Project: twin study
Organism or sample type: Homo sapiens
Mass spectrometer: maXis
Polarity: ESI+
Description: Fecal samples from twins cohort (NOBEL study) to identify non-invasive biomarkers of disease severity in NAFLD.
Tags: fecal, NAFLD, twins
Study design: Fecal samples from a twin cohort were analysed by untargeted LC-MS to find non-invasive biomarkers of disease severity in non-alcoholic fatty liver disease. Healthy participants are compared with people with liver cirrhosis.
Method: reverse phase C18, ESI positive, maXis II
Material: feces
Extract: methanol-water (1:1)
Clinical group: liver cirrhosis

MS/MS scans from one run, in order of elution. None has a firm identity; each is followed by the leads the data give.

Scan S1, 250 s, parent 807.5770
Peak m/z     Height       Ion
357.279      14           C24H37O2+
413.235      9
415.282      100          C24H40NaO4+
416.284      27
431.246      15
433.292      15           C24H42NaO5+
449.257      15
467.265      8            C25H39O8+
608.419      20
608.922      15
Interpretation: Ion formula C48H80NaO8+; adduct and structure open. A better scan would help confirm this. Confidence 0.94.

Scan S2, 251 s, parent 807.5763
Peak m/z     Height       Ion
357.279      17           C24H37O2+
415.283      100          C24H40NaO4+
416.288      22
431.247      12
433.294      25
449.257      12
467.267      9
608.422      21
608.922      16
609.425      9
Interpretation: Ion formula C48H80NaO8+; adduct and structure open. A better scan would help confirm this. Confidence 0.94.

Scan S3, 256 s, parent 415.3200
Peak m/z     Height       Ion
161.134      5
213.167      5
227.180      5            C17H23+
255.214      6
397.310      100          C27H41O2+ (loss of H2O)
398.318      27           C27H42O2+•
399.315      6
413.276      5
413.300      6
415.322      33           C27H43O3+ (precursor)
Interpretation: [M+H-2H2O]+ of C27H46O5; a weak lead is trihydroxycholestanoic acid, CC(CCCC(C)C1CCC2C3C(O)CC4CC(O)CCC4(C)C3CC(O)C12C)C(=O)O or something close to it. Likely class: Steroids and steroid derivatives. A better scan would help confirm this. Confidence 0.70.
Chance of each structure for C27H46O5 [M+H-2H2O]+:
trihydroxycholestanoic acid, CC(CCCC(C)C1CCC2C3C(O)CC4CC(O)CCC4(C)C3CC(O)C12C)C(=O)O (22%)
1beta,3alpha,7alpha-trihydroxy-5beta-cholestan-26-oic acid, CC(CCCC(C)C1CCC2C3C(O)CC4CC(O)CC(O)C4(C)C3CCC12C)C(=O)O (3%)
CCC1C(O)C2C(CC(O)C3(C)C(C(C)CC(C)C(=O)O)CCC23)C2(C)CCC(O)CC12 (3%)
not listed (72%)

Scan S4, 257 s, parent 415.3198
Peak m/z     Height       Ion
145.101      5            C11H13+
157.099      5
159.117      5            C12H15+
239.176      6
287.204      5
397.312      100          C27H41O2+ (loss of H2O)
398.312      35
399.318      6
413.308      6
415.320      15           C27H43O3+ (precursor)
Interpretation: Ion formula C27H43O3+; adduct and structure open. A better scan would help confirm this. Confidence 0.97.

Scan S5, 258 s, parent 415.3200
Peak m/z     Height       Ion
95.084       8
109.102      8
135.117      9            C10H15+
201.164      9            C15H21+
215.179      8            C16H23+
231.174      8            C16H23O+
243.195      9            C14H27O3+
397.311      100          C27H41O2+ (loss of H2O)
398.312      23
413.321      12
Interpretation: Ion C27H43O3+, likely [M+H]+ of C27H42O3; structure open. Likely class: Steroids and steroid derivatives. Confidence 0.75.

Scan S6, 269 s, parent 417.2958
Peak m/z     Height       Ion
106.050      54           C3H8NO3+
145.062      43
163.072      17           C5H11N2O4+
237.221      39           C16H29O+
266.249      16           C17H32NO+
284.257      20
312.254      100          C18H34NO3+
313.258      22
381.279      19
399.289      37
Interpretation: Ion C21H41N2O6+, likely [M+H]+ of C21H40N2O6; structure open. A better scan would help confirm this. Confidence 0.75.
Chance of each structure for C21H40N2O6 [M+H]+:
CCCCCCCCCCCCCC(O)CC(=O)NCC(=O)NC(CO)C(=O)O (in silico) (9%)
CCCCCCCCCCCCCCC(O)C(=O)NCC(=O)NC(CO)C(=O)O (in silico) (3%)
not listed (88%)

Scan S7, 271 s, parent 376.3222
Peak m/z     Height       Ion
107.086      7            C8H11+
135.117      7            C10H15+
177.126      8
194.153      8
323.273      27           C24H35+ (loss of 2 H2O + NH3)
341.283      57           C24H37O+ (loss of H2O + NH3)
342.287      14
358.311      100          C24H40NO+ (loss of H2O)
359.314      30
376.321      10           C24H42NO2+ (precursor)
Interpretation: [M+H]+ of C24H41NO2; a weak lead is CC(CCC(N)=O)C1CCC2C3CCC4CC(O)CCC4(C)C3CCC12C or something close to it. Likely class: Steroids and steroid derivatives. Confidence 0.52.
Chance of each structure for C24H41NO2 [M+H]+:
CC(CCC(N)=O)C1CCC2C3CCC4CC(O)CCC4(C)C3CCC12C (36%)
CC(CCC(N)=O)C1CCC2C3C(O)CC4CCCCC4(C)C3CCC12C (17%)
not listed (47%)

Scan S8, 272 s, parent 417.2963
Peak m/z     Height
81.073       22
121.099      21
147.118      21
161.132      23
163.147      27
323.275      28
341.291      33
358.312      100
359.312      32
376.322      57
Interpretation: Ion formula C21H41N2O6+; adduct and structure open. A better scan would help confirm this. Much of the strong signal is not assigned to this ion.

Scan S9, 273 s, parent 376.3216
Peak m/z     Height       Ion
109.100      11
163.149      16           C12H19+
194.156      15
323.274      18           C24H35+ (loss of 2 H2O + NH3)
324.275      19
341.284      57           C24H37O+ (loss of H2O + NH3)
342.286      18
358.311      100          C24H40NO+ (loss of H2O)
359.314      37
376.319      17           C24H42NO2+ (precursor)
Interpretation: [M+H]+ of C24H41NO2; best candidate, uncertain: CC(CCC(N)=O)C1CCC2C3CCC4CC(O)CCC4(C)C3CCC12C. A better scan would help confirm this. Confidence 0.65.
Chance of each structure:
CC(CCC(N)=O)C1CCC2C3CCC4CC(O)CCC4(C)C3CCC12C as [M+H]+ (65%)
CC(CCC=O)C1CCC2C3CC=C4CC(O)CCC4(C)C3CCC12C as [M+NH4]+ (6%)
not listed (29%)

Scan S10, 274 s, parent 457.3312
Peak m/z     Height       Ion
149.096      43           C10H13O+
175.150      16
177.163      14           C13H21+
393.316      29           C28H41O+ (loss of CH2O2 + H2O)
411.325      100          C28H43O2+ (loss of CH2O2)
412.329      30
421.308      35
439.318      61
440.327      18           C29H44O3+•
457.331      38           C29H45O4+ (precursor)
Interpretation: Ion C29H45O4+, likely [M+H]+ of C29H44O4; structure open. Confidence 0.79.

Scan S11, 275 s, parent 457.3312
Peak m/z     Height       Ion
149.098      26
175.148      18           C13H19+
233.154      22           C15H21O2+
393.317      17
411.325      100          C28H43O2+ (loss of CH2O2)
412.330      27
421.310      30           C29H41O2+ (loss of 2 H2O)
439.320      63           C29H43O3+ (loss of H2O)
440.325      20
457.332      50           C29H45O4+ (precursor)
Interpretation: Ion C29H45O4+, likely [M+H]+ of C29H44O4; structure open. Confidence 0.77.

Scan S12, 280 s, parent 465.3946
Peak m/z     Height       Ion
149.097      100          C10H13O+
150.099      12
151.077      7
166.093      7
175.112      7            C12H15O+
189.128      53           C13H17O+
190.138      9
355.298      11
411.361      11           C29H47O+ (loss of 3 H2O)
412.371      8
Interpretation: Best ion formula, uncertain: C29H53O4+. Confidence 0.61.

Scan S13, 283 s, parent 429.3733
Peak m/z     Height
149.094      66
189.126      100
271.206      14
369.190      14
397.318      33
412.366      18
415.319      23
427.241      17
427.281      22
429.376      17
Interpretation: Best ion formula, uncertain: C29H49O2+. Much of the strong signal is not assigned to this ion.

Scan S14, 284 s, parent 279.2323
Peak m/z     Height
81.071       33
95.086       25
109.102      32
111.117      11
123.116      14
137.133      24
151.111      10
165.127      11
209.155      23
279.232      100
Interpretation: Ion formula C18H31O2+; adduct and structure open.

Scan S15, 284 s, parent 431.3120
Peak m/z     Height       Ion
106.050      17           C3H8NO3+
135.117      18           C10H15+
149.096      100          C10H13O+
165.093      38
189.128      56           C13H17O+
326.267      25
397.306      19
411.358      17
413.304      31
415.317      16
Interpretation: Best ion formula, uncertain: C22H43N2O6+. A better scan would help confirm this. Confidence 0.82.

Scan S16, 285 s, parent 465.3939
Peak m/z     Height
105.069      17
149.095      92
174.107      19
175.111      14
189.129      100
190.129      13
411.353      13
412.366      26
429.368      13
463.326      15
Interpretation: Formula: undetermined. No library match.

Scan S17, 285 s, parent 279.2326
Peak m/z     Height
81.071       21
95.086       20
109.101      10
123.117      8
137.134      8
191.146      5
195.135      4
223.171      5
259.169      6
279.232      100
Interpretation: Ion formula C18H31O2+; adduct and structure open.

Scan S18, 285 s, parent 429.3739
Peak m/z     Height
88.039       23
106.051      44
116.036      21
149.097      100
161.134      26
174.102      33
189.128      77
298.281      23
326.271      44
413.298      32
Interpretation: Small ions: 174.102 C10H12N3+, 149.097 C10H13O+, 106.051 C3H8NO3+, 88.039 C3H6NO2+. Formula: undetermined. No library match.

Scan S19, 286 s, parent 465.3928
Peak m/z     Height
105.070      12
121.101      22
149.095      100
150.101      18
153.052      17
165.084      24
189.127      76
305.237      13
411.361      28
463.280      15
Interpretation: Neutral losses: 3 H2O to 411.361. Small ions: 121.101 C9H13+, 105.070 C8H9+. Formula: undetermined. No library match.

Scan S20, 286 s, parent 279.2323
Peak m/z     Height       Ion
81.070       23           C6H9+
83.086       7            C6H11+
95.086       26           C7H11+
109.102      13           C8H13+
123.118      9            C9H15+
137.133      11           C10H17+
173.133      8
209.153      13
261.220      9            C18H29O+ (loss of H2O)
279.232      100          C18H31O2+ (precursor)
Interpretation: Ion formula C18H31O2+; adduct and structure open. A better scan would help confirm this. Confidence 0.98.

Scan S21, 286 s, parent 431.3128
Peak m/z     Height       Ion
106.050      85           C3H8NO3+
145.062      49
147.119      27
149.096      26           C10H13O+
163.073      43
280.263      36           C18H34NO+
298.278      22
326.270      100          C19H36NO3+
395.296      34
413.303      38           C22H41N2O5+ (loss of H2O)
Interpretation: Best ion formula, uncertain: C22H43N2O6+. A better scan would help confirm this. Confidence 0.80.

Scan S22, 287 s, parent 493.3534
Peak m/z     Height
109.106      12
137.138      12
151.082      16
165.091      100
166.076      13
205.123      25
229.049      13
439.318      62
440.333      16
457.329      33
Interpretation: Best ion formula, uncertain: C29H49O6+.

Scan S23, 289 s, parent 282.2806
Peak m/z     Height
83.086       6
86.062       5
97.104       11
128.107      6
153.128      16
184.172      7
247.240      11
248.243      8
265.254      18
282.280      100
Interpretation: Ion formula C18H36NO+; adduct and structure open. A better scan would help confirm this.

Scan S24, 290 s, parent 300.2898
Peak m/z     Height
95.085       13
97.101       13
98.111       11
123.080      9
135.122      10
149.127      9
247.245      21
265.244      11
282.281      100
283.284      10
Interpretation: Ion formula C18H38NO2+; adduct and structure open.

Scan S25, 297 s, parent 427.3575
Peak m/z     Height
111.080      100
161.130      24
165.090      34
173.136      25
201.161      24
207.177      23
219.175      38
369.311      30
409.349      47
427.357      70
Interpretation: Ion formula C29H47O2+; adduct and structure open.

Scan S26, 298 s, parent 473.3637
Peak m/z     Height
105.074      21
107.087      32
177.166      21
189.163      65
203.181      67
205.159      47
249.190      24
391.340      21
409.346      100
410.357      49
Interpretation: Ion formula C30H49O4+; adduct and structure open.

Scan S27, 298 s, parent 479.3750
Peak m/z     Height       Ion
81.068       13
95.086       19           C7H11+
163.110      8
165.092      100          C10H13O2+
166.095      14
191.107      17           C12H15O2+
203.106      12           C13H15O2+
425.341      49           C29H45O2+ (loss of 3 H2O)
426.347      11
443.357      16
Interpretation: Best ion formula, uncertain: C29H51O5+. A better scan would help confirm this. Confidence 0.75.

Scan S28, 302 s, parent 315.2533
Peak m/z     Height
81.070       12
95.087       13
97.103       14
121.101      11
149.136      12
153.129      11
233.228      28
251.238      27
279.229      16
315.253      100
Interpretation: Ion formula C18H35O4+; adduct and structure open.

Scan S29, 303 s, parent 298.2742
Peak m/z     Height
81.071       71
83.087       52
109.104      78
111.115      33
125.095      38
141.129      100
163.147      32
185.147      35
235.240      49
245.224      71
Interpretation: Best ion formula, uncertain: C18H36NO2+.

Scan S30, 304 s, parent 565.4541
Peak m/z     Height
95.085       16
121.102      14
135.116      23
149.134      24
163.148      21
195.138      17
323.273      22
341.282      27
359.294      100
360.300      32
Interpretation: Small ions: 163.148 C12H19+, 121.102 C9H13+, 95.085 C7H11+. Formula: undetermined. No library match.
